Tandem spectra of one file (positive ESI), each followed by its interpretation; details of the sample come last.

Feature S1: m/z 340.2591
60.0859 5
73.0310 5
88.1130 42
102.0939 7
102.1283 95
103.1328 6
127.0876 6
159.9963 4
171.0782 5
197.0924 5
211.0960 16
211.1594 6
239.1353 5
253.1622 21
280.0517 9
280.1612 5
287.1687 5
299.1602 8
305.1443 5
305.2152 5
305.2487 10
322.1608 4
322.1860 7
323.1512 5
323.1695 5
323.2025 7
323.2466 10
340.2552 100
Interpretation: Ranked ion formulas (unconfirmed): C18H34N3O3+, score 0.09. Small ions: 127.0876 C6H11N2O+, 102.1283 C6H16N+, 88.1130 C5H14N+. Retention time: 10.8 min.

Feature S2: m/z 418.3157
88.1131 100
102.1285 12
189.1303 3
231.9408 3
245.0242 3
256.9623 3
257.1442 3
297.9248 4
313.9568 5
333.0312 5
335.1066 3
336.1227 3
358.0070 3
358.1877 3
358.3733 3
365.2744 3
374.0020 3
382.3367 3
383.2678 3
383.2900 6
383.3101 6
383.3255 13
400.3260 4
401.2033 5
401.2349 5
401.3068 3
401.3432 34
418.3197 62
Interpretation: Small ions: 102.1285 C6H16N+, 88.1131 C5H14N+. Retention time: 11.8 min.

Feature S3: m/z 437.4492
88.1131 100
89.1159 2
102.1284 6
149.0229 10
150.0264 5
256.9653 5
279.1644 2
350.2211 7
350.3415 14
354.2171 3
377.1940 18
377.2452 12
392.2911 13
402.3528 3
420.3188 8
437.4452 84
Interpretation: Small ions: 102.1284 C6H16N+, 88.1131 C5H14N+. Retention time: 12.2 min.

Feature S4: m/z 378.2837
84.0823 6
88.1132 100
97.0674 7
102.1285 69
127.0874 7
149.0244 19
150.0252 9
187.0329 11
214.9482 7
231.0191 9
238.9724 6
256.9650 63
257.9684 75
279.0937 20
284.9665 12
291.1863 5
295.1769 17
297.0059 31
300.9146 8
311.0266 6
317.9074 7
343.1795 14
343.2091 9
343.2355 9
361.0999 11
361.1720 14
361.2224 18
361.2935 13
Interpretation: Small ions: 127.0874 C6H11N2O+, 102.1285 C6H16N+, 88.1132 C5H14N+. Retention time: 12.5 min.

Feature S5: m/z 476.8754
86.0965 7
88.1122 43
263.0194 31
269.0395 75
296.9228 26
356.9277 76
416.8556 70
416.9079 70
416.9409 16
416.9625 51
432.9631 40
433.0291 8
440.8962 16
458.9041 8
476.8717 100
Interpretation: Precursor loses C2H4O2 to 416.8556. Small ions: 88.1122 C5H14N+, 86.0965 C5H12N+. Retention time: 12.6 min.

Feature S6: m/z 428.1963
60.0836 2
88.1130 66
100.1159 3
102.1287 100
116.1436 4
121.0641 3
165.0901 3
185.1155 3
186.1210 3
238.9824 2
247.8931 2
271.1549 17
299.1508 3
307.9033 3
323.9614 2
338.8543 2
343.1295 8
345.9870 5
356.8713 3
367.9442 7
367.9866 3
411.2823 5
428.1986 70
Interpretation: Ranked ion formulas (unconfirmed): C26H26N3O3+, score 0.27. Small ions: 102.1287 C6H16N+, 88.1130 C5H14N+. Retention time: 12.8 min.

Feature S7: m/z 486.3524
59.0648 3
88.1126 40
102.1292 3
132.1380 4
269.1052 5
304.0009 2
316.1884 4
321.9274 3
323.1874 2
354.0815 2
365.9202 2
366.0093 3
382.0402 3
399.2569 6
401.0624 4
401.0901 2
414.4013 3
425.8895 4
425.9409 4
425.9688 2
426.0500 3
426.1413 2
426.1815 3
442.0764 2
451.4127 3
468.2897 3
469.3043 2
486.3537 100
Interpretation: Small ions: 132.1380 C7H18NO+, 88.1126 C5H14N+. Retention time: 13.7 min.

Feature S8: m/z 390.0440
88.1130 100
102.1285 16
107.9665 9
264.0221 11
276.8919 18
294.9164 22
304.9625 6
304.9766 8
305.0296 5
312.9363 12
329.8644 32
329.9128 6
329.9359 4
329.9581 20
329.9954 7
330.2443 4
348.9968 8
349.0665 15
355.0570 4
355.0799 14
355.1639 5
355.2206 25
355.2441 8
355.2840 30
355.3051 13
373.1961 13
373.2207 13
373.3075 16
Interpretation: Small ions: 102.1285 C6H16N+, 88.1130 C5H14N+. Retention time: 13.8 min.

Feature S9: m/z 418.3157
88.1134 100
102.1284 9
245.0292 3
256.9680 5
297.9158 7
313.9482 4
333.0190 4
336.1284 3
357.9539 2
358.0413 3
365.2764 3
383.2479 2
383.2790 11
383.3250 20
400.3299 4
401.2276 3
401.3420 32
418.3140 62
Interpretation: Precursor loses H2O + NH3 to 383.2790. Small ions: 102.1284 C6H16N+. Retention time: 13.8 min.

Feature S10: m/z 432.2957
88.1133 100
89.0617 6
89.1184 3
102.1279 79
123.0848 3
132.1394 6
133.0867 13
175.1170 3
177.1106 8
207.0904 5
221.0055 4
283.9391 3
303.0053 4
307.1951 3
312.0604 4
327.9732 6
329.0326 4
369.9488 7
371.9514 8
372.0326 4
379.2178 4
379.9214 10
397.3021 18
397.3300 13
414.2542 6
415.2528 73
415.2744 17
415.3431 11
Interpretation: Small ions: 133.0867 C6H13O3+, 132.1394 C7H18NO+, 102.1279 C6H16N+, 88.1133 C5H14N+. Retention time: 13.9 min.

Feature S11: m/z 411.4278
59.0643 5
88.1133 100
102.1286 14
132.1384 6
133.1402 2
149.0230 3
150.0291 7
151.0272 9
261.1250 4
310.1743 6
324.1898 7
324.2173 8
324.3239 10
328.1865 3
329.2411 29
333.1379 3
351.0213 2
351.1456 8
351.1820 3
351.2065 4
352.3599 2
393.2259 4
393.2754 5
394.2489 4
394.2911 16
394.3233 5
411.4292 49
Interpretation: Small ions: 132.1384 C7H18NO+, 102.1286 C6H16N+. Retention time: 14.6 min.

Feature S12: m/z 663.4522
88.1122 1
102.1285 3
231.1669 1
273.1062 1
273.1616 1
327.0796 1
383.1404 3 C22H24O4P+
413.2610 1
439.2013 8 C26H32O4P+
495.2655 24 C30H40O4P+
525.9029 1
537.3778 1
542.9240 2
551.3289 22 C34H48O4P+
562.4008 9
576.4182 14
603.1091 1
603.1725 1
603.2377 1
603.2657 1
607.3893 27 C38H56O4P+ loss of C4H8
646.4938 1
646.5936 1
661.3123 1
663.4527 100 precursor
Interpretation: [M+H]+ of C42H63O4P; a weak lead is Tris(2,4-di-tert-butylphenyl)phosphate, CC(C)(C)c1ccc(OP(=O)(Oc2ccc(C(C)(C)C)cc2C(C)(C)C)Oc2ccc(C(C)(C)C)cc2C(C)(C)C)c(C(C)(C)C)c1 or something close to it. A better scan would help confirm this. Estimated probability 0.65. Retention time: 14.9 min.
Candidates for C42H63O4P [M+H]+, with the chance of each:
Tris(2,4-di-tert-butylphenyl)phosphate, CC(C)(C)c1ccc(OP(=O)(Oc2ccc(C(C)(C)C)cc2C(C)(C)C)Oc2ccc(C(C)(C)C)cc2C(C)(C)C)c(C(C)(C)C)c1, p=35%
tris(3,5-ditert-butylphenyl) phosphate, CC(C)(C)c1cc(OP(=O)(Oc2cc(C(C)(C)C)cc(C(C)(C)C)c2)Oc2cc(C(C)(C)C)cc(C(C)(C)C)c2)cc(C(C)(C)C)c1, p=7%
tris(2,5-ditert-butylphenyl) phosphate, CC(C)(C)c1ccc(C(C)(C)C)c(OP(=O)(Oc2cc(C(C)(C)C)ccc2C(C)(C)C)Oc2cc(C(C)(C)C)ccc2C(C)(C)C)c1, p=5%
tris(3,4-ditert-butylphenyl) phosphate, CC(C)(C)c1ccc(OP(=O)(Oc2ccc(C(C)(C)C)c(C(C)(C)C)c2)Oc2ccc(C(C)(C)C)c(C(C)(C)C)c2)cc1C(C)(C)C, p=5%
tris(2,3-ditert-butylphenyl) phosphate, CC(C)(C)c1cccc(OP(=O)(Oc2cccc(C(C)(C)C)c2C(C)(C)C)Oc2cccc(C(C)(C)C)c2C(C)(C)C)c1C(C)(C)C, p=4%
not listed, p=44%

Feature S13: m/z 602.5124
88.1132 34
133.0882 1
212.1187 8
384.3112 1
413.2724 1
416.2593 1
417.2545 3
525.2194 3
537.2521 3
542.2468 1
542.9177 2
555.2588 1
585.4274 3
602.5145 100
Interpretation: Ranked ion formulas (unconfirmed): C38H68NO4+, score 0.35. Small ions: 88.1132 C5H14N+. Retention time: 15.0 min.

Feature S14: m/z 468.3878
88.1133 5
89.0611 5
102.1282 3
133.0851 8
177.1132 4
195.1274 2
283.1754 41 C12H27O7+
381.2180 1
415.3181 2
451.3638 13 C24H51O7+ loss of NH3
451.4575 2
468.3877 100 precursor
Interpretation: [M+NH4]+ of C24H50O7; a weak lead is Hexaethylene glycol monododecyl ether, CCCCCCCCCCCCOCCOCCOCCOCCOCCOCCO or something close to it. Estimated probability 0.51. Retention time: 15.7 min.
Candidates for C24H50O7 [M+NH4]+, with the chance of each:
Hexaethylene glycol monododecyl ether, CCCCCCCCCCCCOCCOCCOCCOCCOCCOCCO, p=27%
CCCCCCCCCCC(C)OCCOCCOCCOCCOCCOCCO (in silico), p=4%
CCCCCCCC(CCCC)OCCOCCOCCOCCOCCOCCO, p=3%
not listed, p=66%

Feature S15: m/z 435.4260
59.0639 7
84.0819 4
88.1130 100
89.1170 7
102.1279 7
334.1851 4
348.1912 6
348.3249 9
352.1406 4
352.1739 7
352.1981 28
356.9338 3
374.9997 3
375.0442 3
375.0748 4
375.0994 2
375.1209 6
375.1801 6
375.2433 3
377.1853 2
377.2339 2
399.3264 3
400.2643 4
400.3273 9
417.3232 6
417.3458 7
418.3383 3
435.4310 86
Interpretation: Small ions: 102.1279 C6H16N+, 88.1130 C5H14N+. Retention time: 15.9 min.

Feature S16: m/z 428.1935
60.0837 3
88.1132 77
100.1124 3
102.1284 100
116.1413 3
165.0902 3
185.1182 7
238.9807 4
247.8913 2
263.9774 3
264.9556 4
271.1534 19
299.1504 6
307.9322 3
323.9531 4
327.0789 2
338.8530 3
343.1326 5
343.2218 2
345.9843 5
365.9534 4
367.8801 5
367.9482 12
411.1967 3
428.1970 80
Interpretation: Small ions: 102.1284 C6H16N+, 88.1132 C5H14N+. Retention time: 16.7 min.

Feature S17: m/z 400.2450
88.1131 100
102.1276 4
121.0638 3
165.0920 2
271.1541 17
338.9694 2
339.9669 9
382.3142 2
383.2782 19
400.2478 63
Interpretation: Ranked ion formulas (unconfirmed): C17H39NO7P+, score 0.35. Small ions: 88.1131 C5H14N+. Retention time: 17.0 min.

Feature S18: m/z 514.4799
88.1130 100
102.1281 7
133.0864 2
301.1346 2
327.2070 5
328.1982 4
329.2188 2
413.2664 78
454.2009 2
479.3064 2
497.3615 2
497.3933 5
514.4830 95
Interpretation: Small ions: 102.1281 C6H16N+, 88.1130 C5H14N+. Retention time: 17.3 min.

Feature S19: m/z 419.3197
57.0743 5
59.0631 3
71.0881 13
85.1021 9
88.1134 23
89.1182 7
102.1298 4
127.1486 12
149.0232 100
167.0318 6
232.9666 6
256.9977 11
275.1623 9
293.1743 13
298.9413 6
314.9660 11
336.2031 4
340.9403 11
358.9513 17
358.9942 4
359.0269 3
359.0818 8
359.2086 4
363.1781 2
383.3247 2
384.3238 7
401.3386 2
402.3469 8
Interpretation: Small ions: 127.1486 C9H19+, 85.1021 C6H13+. Retention time: 17.3 min.

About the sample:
Run type: pooled QC
Dataset: Metabolomics Workbench ST000672 - GNPS - Diabetic Microvascular Plasma/Tissue Comparison (part II)
Tags: Metabolomics Workbench, ST000672, MS analysis
